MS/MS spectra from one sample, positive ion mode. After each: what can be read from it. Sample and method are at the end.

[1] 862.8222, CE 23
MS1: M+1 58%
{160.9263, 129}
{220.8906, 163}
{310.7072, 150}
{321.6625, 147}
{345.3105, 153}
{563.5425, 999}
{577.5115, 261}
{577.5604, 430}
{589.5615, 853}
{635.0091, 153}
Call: Ion formula C55H108NO5+; adduct and structure open. A better scan would help confirm this. RT = 12.9 min

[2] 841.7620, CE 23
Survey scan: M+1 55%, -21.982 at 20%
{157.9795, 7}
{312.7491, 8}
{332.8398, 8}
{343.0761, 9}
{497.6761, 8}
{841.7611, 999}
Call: Ion formula C53H102NaO5+; adduct and structure open. Another ion of the same compound would help confirm this. RT = 12.9 min

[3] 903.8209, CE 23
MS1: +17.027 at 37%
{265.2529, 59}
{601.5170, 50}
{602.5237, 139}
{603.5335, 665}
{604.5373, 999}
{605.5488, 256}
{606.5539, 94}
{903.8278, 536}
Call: Ion formula C57H108NO6+; adduct and structure open. The selected precursor is its M+1 isotope peak. RT = 12.9 min

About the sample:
Sample origin: Homo sapiens
Mass spectrometer: Thermo Orbitrap Exploris 240
Treatment: mock infection
Material: cultured fibroblast cells
Strain: HFF-hTERT fibroblasts
Time: 24 hours post infection
Sample: chromatography: Reversed phase; Phenomenex Kinetex C18 (100 x 2.1mm,2.6um); sample source: Primary human fibroblast cells (HFF)
Data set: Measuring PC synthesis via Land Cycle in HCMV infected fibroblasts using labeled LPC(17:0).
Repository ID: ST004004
